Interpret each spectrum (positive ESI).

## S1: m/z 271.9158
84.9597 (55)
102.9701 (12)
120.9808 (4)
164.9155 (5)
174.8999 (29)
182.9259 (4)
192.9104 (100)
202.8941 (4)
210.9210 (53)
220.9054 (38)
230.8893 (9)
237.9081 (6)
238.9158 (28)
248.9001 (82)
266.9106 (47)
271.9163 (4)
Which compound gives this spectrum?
Likely inorganic or metal-containing ion. tR 9.9 min.

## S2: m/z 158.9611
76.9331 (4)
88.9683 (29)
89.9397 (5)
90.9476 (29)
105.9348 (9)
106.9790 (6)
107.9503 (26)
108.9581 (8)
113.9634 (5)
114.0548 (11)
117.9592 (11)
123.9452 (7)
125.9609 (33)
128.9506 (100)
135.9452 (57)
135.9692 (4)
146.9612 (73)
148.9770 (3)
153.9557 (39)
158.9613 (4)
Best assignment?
Likely inorganic or metal-containing ion. tR 9.9 min.

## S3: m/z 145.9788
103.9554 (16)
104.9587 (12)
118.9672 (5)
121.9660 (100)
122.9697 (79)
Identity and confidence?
Likely inorganic or metal-containing ion. tR 9.7 min.

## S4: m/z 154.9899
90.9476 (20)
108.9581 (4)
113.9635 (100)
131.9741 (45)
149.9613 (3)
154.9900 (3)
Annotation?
Likely inorganic or metal-containing ion. tR 9.9 min.

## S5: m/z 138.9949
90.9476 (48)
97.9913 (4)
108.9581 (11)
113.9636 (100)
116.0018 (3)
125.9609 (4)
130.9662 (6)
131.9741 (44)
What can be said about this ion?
Likely inorganic or metal-containing ion. tR 9.8 min.

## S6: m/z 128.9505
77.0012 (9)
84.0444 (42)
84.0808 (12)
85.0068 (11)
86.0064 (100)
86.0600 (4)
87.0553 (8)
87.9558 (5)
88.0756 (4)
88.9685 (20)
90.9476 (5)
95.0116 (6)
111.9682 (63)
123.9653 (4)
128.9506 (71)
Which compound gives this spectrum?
Not annotated. tR 9.9 min.

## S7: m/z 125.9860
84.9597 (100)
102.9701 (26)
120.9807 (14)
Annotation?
Probably not a sample metabolite as such: calcium adduct ion, CaC3H4NO2+. tR 9.9 min.

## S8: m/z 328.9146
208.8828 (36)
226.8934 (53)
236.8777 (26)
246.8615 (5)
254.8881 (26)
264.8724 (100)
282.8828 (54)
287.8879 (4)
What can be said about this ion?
Likely inorganic or metal-containing ion. tR 9.9 min.

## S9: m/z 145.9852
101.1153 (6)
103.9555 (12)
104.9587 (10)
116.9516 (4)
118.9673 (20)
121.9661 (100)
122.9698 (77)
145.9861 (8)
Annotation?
Likely inorganic or metal-containing ion. tR 9.7 min.

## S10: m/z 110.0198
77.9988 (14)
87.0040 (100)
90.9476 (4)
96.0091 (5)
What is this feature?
Probably not a sample metabolite as such: magnesium adduct ion, MgC2H4N3O+. This scan alone may not settle the call. tR 9.8 min.

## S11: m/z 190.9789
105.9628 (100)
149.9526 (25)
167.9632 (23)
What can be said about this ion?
Likely inorganic or metal-containing ion. tR 9.8 min.

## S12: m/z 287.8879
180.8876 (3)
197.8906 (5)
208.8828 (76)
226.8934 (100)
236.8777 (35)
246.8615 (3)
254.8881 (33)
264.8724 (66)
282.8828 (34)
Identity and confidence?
Likely inorganic or metal-containing ion. tR 9.9 min.

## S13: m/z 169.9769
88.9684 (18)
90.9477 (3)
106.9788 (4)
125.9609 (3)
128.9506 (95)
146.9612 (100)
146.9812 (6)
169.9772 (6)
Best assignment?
Likely inorganic or metal-containing ion. tR 9.8 min.

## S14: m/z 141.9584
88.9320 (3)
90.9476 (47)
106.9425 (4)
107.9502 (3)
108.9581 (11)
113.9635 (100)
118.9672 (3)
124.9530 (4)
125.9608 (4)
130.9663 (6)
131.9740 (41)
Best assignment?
Likely inorganic or metal-containing ion. tR 9.9 min.

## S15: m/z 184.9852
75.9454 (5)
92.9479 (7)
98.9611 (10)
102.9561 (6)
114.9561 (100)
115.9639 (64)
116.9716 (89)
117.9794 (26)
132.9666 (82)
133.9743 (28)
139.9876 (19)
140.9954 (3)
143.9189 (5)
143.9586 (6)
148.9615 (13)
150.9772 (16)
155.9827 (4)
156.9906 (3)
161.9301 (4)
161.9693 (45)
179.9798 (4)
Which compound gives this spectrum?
Likely inorganic or metal-containing ion. tR 9.7 min.

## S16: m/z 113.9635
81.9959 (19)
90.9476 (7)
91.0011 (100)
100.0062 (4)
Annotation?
Likely inorganic or metal-containing ion. This scan alone may not settle the call. tR 9.8 min.

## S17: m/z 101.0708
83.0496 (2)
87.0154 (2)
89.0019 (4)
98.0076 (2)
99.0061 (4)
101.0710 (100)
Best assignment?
Best ion formula, uncertain: C4H9N2O+. This scan alone may not settle the call. tR 9.8 min.

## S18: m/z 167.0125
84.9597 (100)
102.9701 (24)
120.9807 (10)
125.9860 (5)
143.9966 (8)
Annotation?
Likely inorganic or metal-containing ion. tR 9.8 min.

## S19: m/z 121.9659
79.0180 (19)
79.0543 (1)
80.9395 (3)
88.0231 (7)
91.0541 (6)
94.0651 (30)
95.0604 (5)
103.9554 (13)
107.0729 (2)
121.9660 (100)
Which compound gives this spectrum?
Precursor loses H2O to 103.9554. tR 9.7 min.

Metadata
Species: Homo sapiens
MS platform: Q Exactive
Extract: methanol-water (1:1)
Clinical group: no disease reported
Material: tooth powder
Method: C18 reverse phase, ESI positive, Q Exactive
Project: phase2 1000 teeth
Tags: Teeth, Stains
